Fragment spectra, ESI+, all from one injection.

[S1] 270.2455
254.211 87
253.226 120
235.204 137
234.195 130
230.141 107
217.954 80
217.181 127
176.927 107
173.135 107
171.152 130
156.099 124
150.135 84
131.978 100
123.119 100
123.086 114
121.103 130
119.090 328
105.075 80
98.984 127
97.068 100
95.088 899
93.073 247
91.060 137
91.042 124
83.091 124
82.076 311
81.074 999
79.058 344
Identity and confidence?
Ion formula probably C16H32NO2+. A better scan would help confirm this. Much of the strong signal is not assigned to this ion. Retention 2.7 min.

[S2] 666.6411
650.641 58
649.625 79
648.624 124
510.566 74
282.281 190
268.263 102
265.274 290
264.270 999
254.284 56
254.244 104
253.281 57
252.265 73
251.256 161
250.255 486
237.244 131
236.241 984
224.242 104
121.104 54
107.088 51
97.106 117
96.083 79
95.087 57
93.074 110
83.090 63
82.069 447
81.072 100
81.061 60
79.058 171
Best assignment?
Ion C42H84NO4+, likely [M+H]+ of C42H83NO4; structure open. Retention 7.5 min.

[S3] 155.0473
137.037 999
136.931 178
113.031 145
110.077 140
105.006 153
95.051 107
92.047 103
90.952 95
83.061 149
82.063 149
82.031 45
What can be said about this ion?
Mass differences fit H2O to 137.037. Small ions: 83.061 C4H7N2+. No formula scored well. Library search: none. Retention 0.9 min.

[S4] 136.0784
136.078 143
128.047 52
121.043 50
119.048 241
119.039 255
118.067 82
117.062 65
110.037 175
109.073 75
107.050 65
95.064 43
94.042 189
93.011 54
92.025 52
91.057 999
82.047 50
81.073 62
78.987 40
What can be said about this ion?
Mass differences fit CH3NO to 91.057. Candidate ion formulas, none certain: C5H14NOS+ 0.09. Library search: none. Retention 0.4 min.

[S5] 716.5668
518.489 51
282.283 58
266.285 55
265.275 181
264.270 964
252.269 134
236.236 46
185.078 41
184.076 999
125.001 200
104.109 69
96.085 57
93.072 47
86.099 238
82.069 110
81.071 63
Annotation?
Small ions: 81.071 C6H9+. No formula scored well. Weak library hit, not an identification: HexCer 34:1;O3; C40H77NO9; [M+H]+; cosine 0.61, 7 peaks. Retention 4.8 min.

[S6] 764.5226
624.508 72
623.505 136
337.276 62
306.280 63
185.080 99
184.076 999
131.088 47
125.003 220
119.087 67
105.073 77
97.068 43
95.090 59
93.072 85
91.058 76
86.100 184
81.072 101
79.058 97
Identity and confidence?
Ion formula probably C43H75NO8P+. Class: Glycerophospholipids. Estimated probability 0.76. Retention 5.0 min.
Peak formulas, by exact mass: 119.087: C9H11+; 184.076: C12H10NO+; 306.280: C20H36NO+; 337.276: C21H37O3+; 623.505: C41H67O4+; 624.508: C37H71NO4P+

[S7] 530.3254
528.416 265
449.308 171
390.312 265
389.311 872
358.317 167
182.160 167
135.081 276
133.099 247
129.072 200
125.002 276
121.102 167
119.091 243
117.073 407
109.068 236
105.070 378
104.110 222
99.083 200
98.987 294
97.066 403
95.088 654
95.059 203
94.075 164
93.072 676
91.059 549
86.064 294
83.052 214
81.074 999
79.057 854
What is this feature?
The ion is C27H49NO7P+. A better scan would help confirm this. Much of the strong signal is not assigned to this ion. Retention 2.8 min.

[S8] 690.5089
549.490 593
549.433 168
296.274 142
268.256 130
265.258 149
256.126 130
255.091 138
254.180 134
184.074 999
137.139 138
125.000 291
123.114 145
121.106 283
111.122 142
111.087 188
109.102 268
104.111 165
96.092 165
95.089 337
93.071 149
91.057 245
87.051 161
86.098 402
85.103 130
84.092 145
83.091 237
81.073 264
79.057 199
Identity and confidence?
The ion is C37H73NO8P+. Much of the strong signal is not assigned to this ion. Retention 5.3 min.

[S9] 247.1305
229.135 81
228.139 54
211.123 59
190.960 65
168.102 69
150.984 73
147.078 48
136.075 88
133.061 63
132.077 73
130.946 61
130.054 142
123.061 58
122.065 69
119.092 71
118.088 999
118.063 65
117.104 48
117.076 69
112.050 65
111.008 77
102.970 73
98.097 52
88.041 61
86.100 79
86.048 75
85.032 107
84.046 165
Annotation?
Mass differences fit C5H7NO3 to 118.088. Small ions: 118.088 C5H12NO2+, 111.008 C5H3O3+, 98.097 C6H12N+, 88.041 C3H6NO2+, 84.046 C4H6NO+. No formula scored well. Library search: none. Retention 0.4 min.

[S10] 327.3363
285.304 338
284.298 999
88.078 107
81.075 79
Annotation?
Ion C20H43N2O+, likely [M+H]+ of C20H42N2O; structure open. Much of the strong signal is not assigned to this ion. Retention 3.7 min.

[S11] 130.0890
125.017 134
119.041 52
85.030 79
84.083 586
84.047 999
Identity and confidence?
Mass differences fit CH2O2 to 84.083, C2H6O to 84.047. No formula scored well. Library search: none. Retention 0.2 min.

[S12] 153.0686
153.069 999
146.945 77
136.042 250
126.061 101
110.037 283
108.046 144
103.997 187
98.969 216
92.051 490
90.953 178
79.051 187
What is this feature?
Mass differences fit NH3 to 136.042, CH3NO to 108.046. Small ions: 92.051 C6H6N+. No formula scored well. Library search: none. Retention 0.7 min.

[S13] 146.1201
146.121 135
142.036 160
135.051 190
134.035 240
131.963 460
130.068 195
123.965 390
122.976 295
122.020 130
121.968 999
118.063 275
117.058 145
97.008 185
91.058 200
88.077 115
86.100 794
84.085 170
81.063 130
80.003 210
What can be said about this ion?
Mass differences fit C2H4O2 to 86.100. Small ions: 88.077 C4H10NO+. No formula scored well. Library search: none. Retention 2.2 min.

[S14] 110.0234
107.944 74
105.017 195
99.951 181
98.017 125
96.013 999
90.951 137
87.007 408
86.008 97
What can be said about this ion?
No formula scored well. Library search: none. Retention 10.3 min.

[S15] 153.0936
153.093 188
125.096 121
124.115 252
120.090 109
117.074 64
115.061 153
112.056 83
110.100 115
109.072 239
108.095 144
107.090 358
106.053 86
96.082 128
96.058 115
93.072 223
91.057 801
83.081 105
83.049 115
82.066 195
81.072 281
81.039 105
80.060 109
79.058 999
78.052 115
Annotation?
Mass differences fit C2H4O2 to 93.072. No formula scored well. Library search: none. Retention 2.3 min.

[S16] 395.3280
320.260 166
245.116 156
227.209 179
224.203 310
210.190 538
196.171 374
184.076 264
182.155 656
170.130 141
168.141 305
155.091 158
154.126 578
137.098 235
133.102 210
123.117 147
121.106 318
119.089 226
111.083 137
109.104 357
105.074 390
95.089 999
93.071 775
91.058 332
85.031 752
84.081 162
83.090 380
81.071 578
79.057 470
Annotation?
Small ions: 133.102 C10H13+, 93.071 C7H9+, 84.081 C5H10N+, 81.071 C6H9+. No formula scored well. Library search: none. Retention 2.6 min.

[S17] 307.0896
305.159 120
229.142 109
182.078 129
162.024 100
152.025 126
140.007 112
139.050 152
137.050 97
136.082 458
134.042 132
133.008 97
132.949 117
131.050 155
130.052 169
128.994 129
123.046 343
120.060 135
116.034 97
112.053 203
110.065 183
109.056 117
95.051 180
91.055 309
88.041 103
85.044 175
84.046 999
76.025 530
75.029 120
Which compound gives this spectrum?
Small ions: 116.034 C4H6NO3+, 95.051 C6H7O+, 91.055 C7H7+. No formula scored well. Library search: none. Retention 0.4 min.

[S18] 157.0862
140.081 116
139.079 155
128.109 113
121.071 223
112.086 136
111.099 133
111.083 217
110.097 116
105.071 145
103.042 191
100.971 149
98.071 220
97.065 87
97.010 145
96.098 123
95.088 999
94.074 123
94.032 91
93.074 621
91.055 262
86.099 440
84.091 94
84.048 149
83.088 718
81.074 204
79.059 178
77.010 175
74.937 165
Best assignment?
Ion formula probably C8H13O3+. Much of the strong signal is not assigned to this ion. Retention 2.2 min.

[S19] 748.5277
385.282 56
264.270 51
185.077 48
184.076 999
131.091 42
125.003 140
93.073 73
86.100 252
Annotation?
Ion formula probably C43H75NO7P+. A better scan would help confirm this. Estimated probability 0.82. Retention 5.4 min.
Peak formulas, by exact mass: 184.076: C12H10NO+; 264.270: C18H34N+

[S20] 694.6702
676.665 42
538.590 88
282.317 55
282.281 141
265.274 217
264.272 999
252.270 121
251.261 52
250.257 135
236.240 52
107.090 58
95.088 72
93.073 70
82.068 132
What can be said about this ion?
The ion is C44H88NO4+. Much of the strong signal is not assigned to this ion. Retention 8.2 min.

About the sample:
Sample origin: Mus musculus
MS platform: maXis
Material: ear tissue
Dataset: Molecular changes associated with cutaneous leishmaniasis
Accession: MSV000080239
